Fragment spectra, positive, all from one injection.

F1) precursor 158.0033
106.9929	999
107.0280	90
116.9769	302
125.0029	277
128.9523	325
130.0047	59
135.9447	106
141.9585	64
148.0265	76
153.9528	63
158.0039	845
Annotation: Likely inorganic or metal-containing ion. This scan alone may not settle the call. Confidence 0.64. RT = 196 s

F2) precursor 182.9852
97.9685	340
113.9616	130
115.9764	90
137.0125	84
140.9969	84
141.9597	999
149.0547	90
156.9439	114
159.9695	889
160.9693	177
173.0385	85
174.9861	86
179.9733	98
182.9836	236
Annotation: Likely inorganic or metal-containing ion. Confidence 0.80. RT = 196 s

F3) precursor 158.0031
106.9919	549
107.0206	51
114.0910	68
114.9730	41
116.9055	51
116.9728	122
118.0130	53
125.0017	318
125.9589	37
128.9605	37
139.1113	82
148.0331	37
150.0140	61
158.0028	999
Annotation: Likely inorganic or metal-containing ion. This scan alone may not settle the call. Confidence 0.70. RT = 197 s

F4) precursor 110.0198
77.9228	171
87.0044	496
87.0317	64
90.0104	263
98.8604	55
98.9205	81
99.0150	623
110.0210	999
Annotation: Likely magnesium adduct ion: MgC2H7O2Na+. This scan alone may not settle the call. Confidence 0.75. RT = 197 s

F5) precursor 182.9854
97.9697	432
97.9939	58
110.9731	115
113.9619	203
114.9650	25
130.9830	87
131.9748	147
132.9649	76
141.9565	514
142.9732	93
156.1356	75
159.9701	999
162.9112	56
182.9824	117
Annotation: Likely iron adduct ion: FeC5H7N2O2+. Confidence 0.70. RT = 197 s

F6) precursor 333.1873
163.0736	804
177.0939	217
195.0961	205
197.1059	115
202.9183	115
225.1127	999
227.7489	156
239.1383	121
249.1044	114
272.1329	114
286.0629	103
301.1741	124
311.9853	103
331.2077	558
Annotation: The ion is C12H25N6O5+. This scan alone may not settle the call. RT = 198 s

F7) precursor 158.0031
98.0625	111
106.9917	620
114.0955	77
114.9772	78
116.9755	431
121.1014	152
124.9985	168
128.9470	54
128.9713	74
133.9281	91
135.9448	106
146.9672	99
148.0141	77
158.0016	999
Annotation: Likely inorganic or metal-containing ion. This scan alone may not settle the call. Confidence 0.61. RT = 199 s

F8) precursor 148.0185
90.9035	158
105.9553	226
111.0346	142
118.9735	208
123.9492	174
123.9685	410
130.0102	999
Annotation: Likely inorganic or metal-containing ion. This scan alone may not settle the call. Confidence 0.77. RT = 199 s

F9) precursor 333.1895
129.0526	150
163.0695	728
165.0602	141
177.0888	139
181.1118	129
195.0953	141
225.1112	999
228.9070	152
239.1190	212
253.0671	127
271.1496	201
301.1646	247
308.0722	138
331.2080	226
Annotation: [M+H]+ of C12H24N6O5; a weak lead is COCN(COC)c1nc(NCO)nc(N(COC)COC)n1 or something close to it. This scan alone may not settle the call. Confidence 0.51. RT = 199 s.
Chance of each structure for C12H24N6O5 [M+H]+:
COCN(COC)c1nc(NCO)nc(N(COC)COC)n1 (0.19)
COCNc1nc(N(CO)COC)nc(N(COC)COC)n1 (0.12)
COCN(C)c1nc(N(CO)COC)nc(N(CO)COC)n1 (0.04)
none of these (0.65)
Fragment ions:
177.0888: C7H9N6+
225.1112: C10H15N3O3+•
271.1496: C10H19N6O3+ loss of C2H6O2

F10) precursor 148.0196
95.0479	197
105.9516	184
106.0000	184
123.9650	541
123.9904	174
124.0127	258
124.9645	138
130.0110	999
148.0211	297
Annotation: Likely inorganic or metal-containing ion. This scan alone may not settle the call. Confidence 0.75. RT = 201 s

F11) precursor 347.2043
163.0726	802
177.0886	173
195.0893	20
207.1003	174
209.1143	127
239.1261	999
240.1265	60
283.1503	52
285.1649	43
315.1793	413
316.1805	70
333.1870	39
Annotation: [M+H]+ of C13H26N6O5; best candidate, uncertain: COCNc1nc(N(COC)COC)nc(N(COC)COC)n1. Class: Triazines. Confidence 0.68. RT = 201 s.
Chance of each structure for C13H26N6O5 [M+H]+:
COCNc1nc(N(COC)COC)nc(N(COC)COC)n1 (0.68)
none of these (0.32)
Fragment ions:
163.0726: C6H7N6+
177.0886: C7H9N6+
209.1143: C7H17N2O5+
239.1261: C11H17N3O3+•
283.1503: C11H19N6O3+ loss of C2H8O2
285.1649: C11H21N6O3+ loss of C2H6O2
315.1793: C12H23N6O4+ loss of CH4O

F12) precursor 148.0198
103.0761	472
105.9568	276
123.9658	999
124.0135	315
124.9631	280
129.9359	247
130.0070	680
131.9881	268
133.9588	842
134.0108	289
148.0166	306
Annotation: Likely inorganic or metal-containing ion. Confidence 0.80. RT = 202 s

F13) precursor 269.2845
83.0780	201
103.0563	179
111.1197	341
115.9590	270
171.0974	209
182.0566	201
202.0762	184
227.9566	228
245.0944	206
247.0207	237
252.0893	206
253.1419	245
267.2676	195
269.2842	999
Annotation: Ion formula probably C18H37O+. This scan alone may not settle the call. Some main peaks are unassigned, so the spectrum may be mixed. RT = 203 s

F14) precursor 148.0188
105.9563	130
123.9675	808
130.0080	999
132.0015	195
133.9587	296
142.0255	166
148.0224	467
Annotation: Likely inorganic or metal-containing ion. Confidence 0.80. RT = 203 s

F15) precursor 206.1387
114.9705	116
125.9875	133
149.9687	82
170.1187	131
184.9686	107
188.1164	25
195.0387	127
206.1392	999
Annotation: Ion formula probably C9H20NO4+. This scan alone may not settle the call. RT = 204 s

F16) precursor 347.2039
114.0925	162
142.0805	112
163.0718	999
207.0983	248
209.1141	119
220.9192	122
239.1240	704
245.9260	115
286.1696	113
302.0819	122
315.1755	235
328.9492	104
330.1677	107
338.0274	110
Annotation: Ion formula probably C13H27N6O5+. RT = 204 s

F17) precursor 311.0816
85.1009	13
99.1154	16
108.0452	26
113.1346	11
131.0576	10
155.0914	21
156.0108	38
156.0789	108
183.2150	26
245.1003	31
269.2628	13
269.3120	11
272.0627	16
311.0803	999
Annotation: [M+H]+ of C12H14N4O4S; best candidate, uncertain: Sulfadimethoxine, COc1cc(NS(=O)(=O)c2ccc(N)cc2)nc(OC)n1. Class: Benzene and substituted derivatives. Confidence 0.56. RT = 206 s.
Chance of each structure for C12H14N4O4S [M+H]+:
Sulfadimethoxine, COc1cc(NS(=O)(=O)c2ccc(N)cc2)nc(OC)n1 (0.56)
Sulfadoxine, COc1ncnc(NS(=O)(=O)c2ccc(N)cc2)c1OC (0.13)
sulphamoprine, COc1cc(OC)nc(NS(=O)(=O)c2ccc(N)cc2)n1 (0.08)
none of these (0.23)
Fragment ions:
108.0452: C6H6NO+
156.0108: C6H6NO2S+
311.0803: C12H15N4O4S+ precursor

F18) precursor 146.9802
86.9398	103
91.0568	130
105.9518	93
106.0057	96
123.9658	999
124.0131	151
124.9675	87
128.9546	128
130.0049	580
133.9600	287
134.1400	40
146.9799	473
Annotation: Likely inorganic or metal-containing ion. Confidence 0.80. RT = 206 s

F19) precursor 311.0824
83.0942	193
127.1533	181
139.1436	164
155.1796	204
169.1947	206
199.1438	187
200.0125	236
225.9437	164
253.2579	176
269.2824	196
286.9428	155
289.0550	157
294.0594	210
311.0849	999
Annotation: Unassigned. RT = 207 s

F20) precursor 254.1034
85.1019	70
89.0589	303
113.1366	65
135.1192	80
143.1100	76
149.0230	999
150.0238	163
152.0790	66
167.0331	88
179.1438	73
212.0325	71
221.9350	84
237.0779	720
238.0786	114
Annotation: Ion formula probably C12H16NO5+. This scan alone may not settle the call. Confidence 0.76. RT = 209 s.
Fragment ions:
85.1019: C6H13+
89.0589: C4H9O2+
149.0230: C8H5O3+
167.0331: C8H7O4+ loss of C4H9NO

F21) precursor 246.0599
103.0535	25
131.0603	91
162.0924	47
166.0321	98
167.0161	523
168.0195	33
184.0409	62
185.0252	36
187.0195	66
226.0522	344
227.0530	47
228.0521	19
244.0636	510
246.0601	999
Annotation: [M+H]+ of C10H12FNO3S, probably 4-(2-acetamidoethyl)benzenesulfonyl fluoride, CC(=O)NCCc1ccc(S(=O)(=O)F)cc1. Class: Benzene and substituted derivatives. Confidence 0.71. RT = 214 s.
Chance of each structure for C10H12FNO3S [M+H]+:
4-(2-acetamidoethyl)benzenesulfonyl fluoride, CC(=O)NCCc1ccc(S(=O)(=O)F)cc1 (0.71)
none of these (0.29)
Fragment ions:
103.0535: C8H7+
184.0409: C8H7FNO3+ loss of C2H6S
226.0522: C10H12NO3S+ loss of HF
246.0601: C10H13FNO3S+ precursor

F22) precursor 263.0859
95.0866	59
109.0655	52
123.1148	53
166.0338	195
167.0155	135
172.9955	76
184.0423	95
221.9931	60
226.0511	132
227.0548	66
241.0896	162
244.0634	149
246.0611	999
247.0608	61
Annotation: The ion is C10H16FN2O3S+. Another ion of the same compound would help confirm this. RT = 214 s

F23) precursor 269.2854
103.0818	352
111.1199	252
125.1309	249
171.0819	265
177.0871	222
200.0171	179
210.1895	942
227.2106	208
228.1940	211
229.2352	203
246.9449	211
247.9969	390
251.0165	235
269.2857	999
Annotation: Ion formula probably C18H37O+. This scan alone may not settle the call. Some main peaks are unassigned, so the spectrum may be mixed. RT = 215 s

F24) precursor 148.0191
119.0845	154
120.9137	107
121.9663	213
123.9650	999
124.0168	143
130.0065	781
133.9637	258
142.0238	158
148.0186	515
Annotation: Likely inorganic or metal-containing ion. Confidence 0.80. RT = 215 s

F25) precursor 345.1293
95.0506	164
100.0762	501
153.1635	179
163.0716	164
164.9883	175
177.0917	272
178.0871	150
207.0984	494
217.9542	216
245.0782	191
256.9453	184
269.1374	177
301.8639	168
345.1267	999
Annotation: Ranked ion formulas (unconfirmed): C14H21N2O8+ (55% of fragment height). Top candidate: [M+H]+ of C14H20N2O8. If C14H21N2O8+: fragments: 245.0782 C9H13N2O6+, 207.0984 C7H15N2O5+, 178.0871 C10H12NO2+, 177.0917 C11H13O2+, 163.0716 C5H11N2O4+, 153.1635 C11H21+, 100.0762 C5H10NO+. RT = 216 s

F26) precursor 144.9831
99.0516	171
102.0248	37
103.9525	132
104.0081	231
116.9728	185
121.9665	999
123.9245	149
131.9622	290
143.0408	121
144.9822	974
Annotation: Likely iron adduct ion: FeC3H7NO2+. This scan alone may not settle the call. Confidence 0.94. RT = 217 s

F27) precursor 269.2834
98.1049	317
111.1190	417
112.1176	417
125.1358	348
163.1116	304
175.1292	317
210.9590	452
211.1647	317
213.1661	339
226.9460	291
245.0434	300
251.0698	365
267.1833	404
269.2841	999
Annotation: Ion formula probably C18H37O+. This scan alone may not settle the call. Some main peaks are unassigned, so the spectrum may be mixed. RT = 219 s

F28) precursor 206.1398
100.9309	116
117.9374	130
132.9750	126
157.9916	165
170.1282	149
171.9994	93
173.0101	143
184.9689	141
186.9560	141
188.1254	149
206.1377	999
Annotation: The ion is C9H20NO4+. This scan alone may not settle the call. RT = 221 s

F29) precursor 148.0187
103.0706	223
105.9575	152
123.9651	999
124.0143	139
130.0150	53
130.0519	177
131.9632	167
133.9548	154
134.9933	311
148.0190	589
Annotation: Likely inorganic or metal-containing ion. This scan alone may not settle the call. Confidence 0.73. RT = 222 s

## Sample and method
Source: Homo sapiens
Mass spectrometer: maXis
Method: C18 reverse phase, ESI positive, maXis
Extract: methanol-water (4:1)
Material: saliva
Study: Children Saliva
